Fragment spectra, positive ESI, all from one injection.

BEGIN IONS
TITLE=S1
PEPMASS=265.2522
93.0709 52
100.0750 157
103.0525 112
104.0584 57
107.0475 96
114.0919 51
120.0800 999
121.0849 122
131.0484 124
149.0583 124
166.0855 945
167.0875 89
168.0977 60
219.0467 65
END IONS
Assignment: Not annotated. Retention time: 0.6 min.

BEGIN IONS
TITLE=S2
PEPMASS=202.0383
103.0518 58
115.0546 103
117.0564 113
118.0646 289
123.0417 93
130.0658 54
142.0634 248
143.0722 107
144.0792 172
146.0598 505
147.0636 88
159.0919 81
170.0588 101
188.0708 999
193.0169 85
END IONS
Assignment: Not annotated. Retention time: 1.5 min.

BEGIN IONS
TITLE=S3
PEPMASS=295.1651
91.0524 69
119.0493 223 C8H7O+
121.0646 65 C8H9O+
121.1034 83
130.0840 59
132.0983 64
135.1185 37
136.0757 999 C8H10NO+
137.0799 147
149.1305 72
150.0768 38
247.2385 95
248.2433 39
257.2443 51
265.2596 67
295.1648 270 C15H23N2O4+ precursor
END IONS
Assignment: C15H23N2O4+; most likely C15H22N2O4 as [M+H]+. No structure assigned. This scan alone may not settle the call. Estimated probability 0.89. Retention time: 3.0 min.
Structure candidates for C15H22N2O4 [M+H]+, most likely first: H-Tyr-Leu-OH, CC(C)CC(NC(=O)C(N)Cc1ccc(O)cc1)C(=O)O: 0.12 | H-Tyr-Ile-OH, CCC(C)C(NC(=O)C(N)Cc1ccc(O)cc1)C(=O)O: 0.10 | CCCCC(NC(=O)C(N)Cc1ccc(O)cc1)C(=O)O: 0.03 | something else: 0.75

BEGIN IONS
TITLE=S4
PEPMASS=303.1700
97.0756 93 C5H9N2+
103.0545 36 C8H7+
121.0646 296 C8H9O+
122.0678 47
142.1212 58
144.1012 33 C7H14NO2+
144.1373 68 C8H18NO+
159.0897 37
183.1117 151 C9H15N2O2+
184.1134 60
285.1207 49
287.1389 52 C16H19N2O3+ loss of CH4
301.1559 39
301.2128 33
303.1692 999 C17H23N2O3+ precursor
END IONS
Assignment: C17H23N2O3+; most likely C17H22N2O3 as [M+H]+. No structure assigned. Estimated probability 0.72. Retention time: 3.3 min.

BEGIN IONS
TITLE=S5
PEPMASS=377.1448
160.1047 55
172.0862 175 C10H10N3+
195.0315 59
198.0653 88 C11H8N3O+
199.0749 58 C13H11O2+
243.0855 351 C11H15O6+
377.1451 999 C17H21N4O6+ precursor
END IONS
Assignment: [M+H]+ of C17H20N4O6, probably Riboflavin, Cc1cc2nc3c(=O)[nH]c(=O)nc-3n(CC(O)C(O)C(O)CO)c2cc1C. Likely class: Pteridines and derivatives. Estimated probability 0.85. Retention time: 3.3 min.
Structure candidates for C17H20N4O6 [M+H]+, most likely first: Riboflavin, Cc1cc2nc3c(=O)[nH]c(=O)nc-3n(CC(O)C(O)C(O)CO)c2cc1C: 0.85 | something else: 0.15

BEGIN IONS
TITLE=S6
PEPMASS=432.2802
128.1081 41
133.0858 199 C6H13O3+
173.1260 84
177.1128 245
178.1130 44
185.1711 53
202.1244 44
203.1213 57
213.1541 56
219.1327 66
220.1339 62 C13H18NO2+
221.1378 113 C10H21O5+
243.1328 44
265.1664 69
283.1749 85 C12H27O7+
327.2016 107 C14H31O8+
371.2256 185 C16H35O9+ loss of C2H7NO
415.2535 999 C18H39O10+ loss of NH3
416.2560 355
417.2516 77
432.2817 267 C18H42NO10+ precursor
END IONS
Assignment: Ion formula probably C18H42NO10+. This ion alone may not settle the call. Estimated probability 0.68. Retention time: 3.4 min.

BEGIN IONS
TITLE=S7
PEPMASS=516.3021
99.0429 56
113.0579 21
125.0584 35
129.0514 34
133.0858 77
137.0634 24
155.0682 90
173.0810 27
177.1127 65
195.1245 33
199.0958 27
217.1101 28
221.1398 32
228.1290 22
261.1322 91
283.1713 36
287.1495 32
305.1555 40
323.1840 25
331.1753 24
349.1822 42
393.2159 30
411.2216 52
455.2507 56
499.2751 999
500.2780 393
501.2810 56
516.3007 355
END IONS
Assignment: Precursor loses NH3 to 499.2751. Low-mass fragments fit 133.0858 C6H13O3+. Retention time: 3.4 min.

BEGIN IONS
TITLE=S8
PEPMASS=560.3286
99.0434 47 C5H7O2+
111.0438 45 C6H7O2+
125.0580 31
133.0853 142 C6H13O3+
137.0597 31
151.0948 28
155.0720 77
156.0738 32
173.0818 35
177.1118 85 C8H17O4+
243.1214 43 C12H19O5+
247.1088 31
261.1331 49 C12H21O6+
287.1514 29
305.1611 61
306.1630 29
349.1844 26
393.2074 23
543.3011 999 C24H47O13+ loss of NH3
544.3054 250
545.3055 84
560.3281 541 C24H50NO13+ precursor
END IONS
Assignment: Ion formula probably C24H50NO13+. Estimated probability 0.66. Retention time: 3.5 min.
Structure candidates for C24H46O13 [M+NH4]+, most likely first: OCCOCCOCCOCCOCCOC1COC2C(OCCOCCOCCOCCO)COC12 (in silico): 0.09 | OCCOCCOCCOCCOCCOC=COC=COCCOCCOCCOCCOCCO (in silico): 0.04 | O=C(O)CCCCC(=O)OCCOCCOCCOCCOCCOCCOCCOCCOCCO: 0.03 | something else: 0.84

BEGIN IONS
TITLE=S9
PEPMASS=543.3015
99.0439 107 C5H7O2+
110.0700 36
125.0582 85
129.0614 62
131.0674 101
133.0858 228 C6H13O3+
151.0974 50
155.0685 52
173.0805 69 C8H13O4+
175.0975 45
177.1113 180 C8H17O4+
195.1227 72 C8H19O5+
196.1270 53
199.0942 38
215.0923 44
217.1073 41 C10H17O5+
239.1473 44 C10H23O6+
243.1205 44
261.1339 176 C12H21O6+
283.1698 44 C19H23O2+
287.1476 41 C14H23O6+
305.1585 121 C14H25O7+
331.1706 52
337.2695 55
349.1847 80 C16H29O8+
364.1289 50
367.2013 52
393.2074 61
394.2090 58
411.2157 80
437.2350 50 C20H37O10+
455.2441 37
500.2793 56
525.2849 50
541.2604 98
543.3016 999 C24H47O13+ precursor
END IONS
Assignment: Ion formula probably C24H47O13+. Estimated probability 0.59. Retention time: 3.5 min.
Structure candidates for C24H46O13 [M+H]+, most likely first: O=C(O)CCCCC(=O)OCCOCCOCCOCCOCCOCCOCCOCCOCCO: 0.12 | O=C(CCCCC(=O)OCCOCCOCCOCCOCCO)OCCOCCOCCOCCO (in silico): 0.07 | something else: 0.81

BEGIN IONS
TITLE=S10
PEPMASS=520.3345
133.0856 161 C6H13O3+ (piece *CCOCCOCCO)
177.1121 185 C8H17O4+ (piece *CCOCCOCCOCCO)
221.1377 82 C10H21O5+ (piece *CCOCCOCCOCCOCCO)
265.1638 44 C12H25O6+ (piece *CCOCCOCCOCCOCCOCCO)
309.1904 37
353.2155 27
397.2438 23
415.2546 26
459.2772 41 C20H43O11+ (piece *OCCOCCOCCOCCOCCOCCOCCOCCOCCOCCO)
503.3072 999 C22H47O12+ loss of NH3
504.3094 147
505.3080 34
520.3326 473 C22H50NO12+ precursor
END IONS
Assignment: [M+NH4]+ of C22H46O12, probably undecaethylene glycol, OCCOCCOCCOCCOCCOCCOCCOCCOCCOCCOCCO. Estimated probability 0.84. Retention time: 3.6 min.
Structure candidates for C22H46O12 [M+NH4]+, most likely first: undecaethylene glycol, OCCOCCOCCOCCOCCOCCOCCOCCOCCOCCOCCO: 0.84 | something else: 0.16

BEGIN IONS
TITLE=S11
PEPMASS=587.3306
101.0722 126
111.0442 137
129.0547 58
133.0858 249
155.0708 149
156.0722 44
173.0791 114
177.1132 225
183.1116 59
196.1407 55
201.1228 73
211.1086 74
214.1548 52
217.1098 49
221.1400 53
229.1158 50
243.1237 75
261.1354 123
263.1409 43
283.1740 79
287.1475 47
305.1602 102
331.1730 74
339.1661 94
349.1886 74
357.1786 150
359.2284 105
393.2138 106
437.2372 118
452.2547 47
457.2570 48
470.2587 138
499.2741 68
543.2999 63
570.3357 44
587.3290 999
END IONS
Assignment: Ion formula probably C26H51O14+. This ion alone may not settle the call. Retention time: 3.6 min.

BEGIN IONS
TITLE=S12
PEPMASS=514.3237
141.1012 23
142.1220 36
169.1369 37
187.1074 999 C8H15N2O3+
187.1412 46
188.1085 115
189.1118 45
197.1283 105 C10H17N2O2+
211.1436 36
215.1377 66 C10H19N2O3+
230.1028 22
300.1924 185
310.2143 93 C21H28NO+
311.2143 27
328.2238 26
432.2938 39
433.3015 29
512.2617 21
514.3268 157 C24H44N5O7+ precursor
END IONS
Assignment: C24H44N5O7+; most likely C24H43N5O7 as [M+H]+. No structure assigned. Estimated probability 0.78. Retention time: 3.6 min.

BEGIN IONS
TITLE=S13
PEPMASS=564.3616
133.0857 224 C6H13O3+ (piece *CCOCCOCCO)
134.0880 27
175.0947 25
177.1116 138 C8H17O4+ (piece *CCOCCOCCOCCO)
178.1138 19
221.1383 52 C10H21O5+ (piece *CCOCCOCCOCCOCCO)
265.1638 50 C12H25O6+ (piece *CCOCCOCCOCCOCCOCCO)
309.1899 32
353.2162 29
415.2529 18
459.2817 20
503.3049 35
547.3336 879 C24H51O13+ loss of NH3
548.3373 203
549.3372 54
564.3601 999 C24H54NO13+ precursor
END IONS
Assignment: [M+NH4]+ of C24H50O13, probably dodecaethylene glycol, OCCOCCOCCOCCOCCOCCOCCOCCOCCOCCOCCOCCO. Estimated probability 0.81. Retention time: 3.6 min.
Structure candidates for C24H50O13 [M+NH4]+, most likely first: dodecaethylene glycol, OCCOCCOCCOCCOCCOCCOCCOCCOCCOCCOCCOCCO: 0.81 | something else: 0.19

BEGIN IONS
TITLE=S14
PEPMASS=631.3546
99.0444 47 C5H7O2+
111.0476 34
113.0570 23
131.0695 35 C6H11O3+
133.0858 195 C6H13O3+
134.0860 25
155.0710 164
173.0786 43
175.0961 47 C8H15O4+
176.0967 28
177.1121 111 C8H17O4+
187.0925 24
199.0966 54 C10H15O4+
221.1372 54 C10H21O5+
222.1417 26
239.1475 30 C10H23O6+
243.1225 54 C12H19O5+
261.1344 46
265.1657 47
287.1506 38
305.1599 80 C14H25O7+
309.1879 32
327.1965 27
331.1718 60
349.1847 52 C16H29O8+
367.1956 30 C16H31O9+
393.2107 66 C18H33O9+
411.2252 35
437.2345 48 C20H37O10+
481.2667 35
543.3044 44
569.3160 25 C26H49O13+ loss of C2H6O2
587.3254 67 C26H51O14+ loss of C2H4O
613.3437 26 C28H53O14+ loss of H2O
629.3110 45
631.3540 999 C28H55O15+ precursor
END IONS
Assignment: Ion formula probably C28H55O15+. This scan alone may not settle the call. Estimated probability 0.72. Retention time: 3.6 min.

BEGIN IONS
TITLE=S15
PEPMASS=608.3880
133.0861 132 C6H13O3+ (piece *CCOCCOCCO)
134.0886 22
175.0956 15
177.1118 94 C8H17O4+ (piece *CCOCCOCCOCCO)
221.1372 55 C10H21O5+ (piece *CCOCCOCCOCCOCCO)
265.1626 35 C12H25O6+ (piece *CCOCCOCCOCCOCCOCCO)
309.1901 21
353.2174 17
397.2423 28
441.2710 16
547.3310 23
588.3302 13
591.3602 608 C26H55O14+ loss of NH3
592.3627 164
593.3643 46
608.3871 999 C26H58NO14+ precursor
END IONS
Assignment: [M+NH4]+ of C26H54O14, probably HO-PEG13-OH, OCCOCCOCCOCCOCCOCCOCCOCCOCCOCCOCCOCCOCCO. Estimated probability 0.74. Retention time: 3.7 min.
Structure candidates for C26H54O14 [M+NH4]+, most likely first: HO-PEG13-OH, OCCOCCOCCOCCOCCOCCOCCOCCOCCOCCOCCOCCOCCO: 0.74 | something else: 0.26

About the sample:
Source: Homo sapiens
Instrument: maXis
Study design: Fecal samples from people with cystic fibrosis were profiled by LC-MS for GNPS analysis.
Clinical group: cystic fibrosis
Material: feces
Title: CF Fecal study
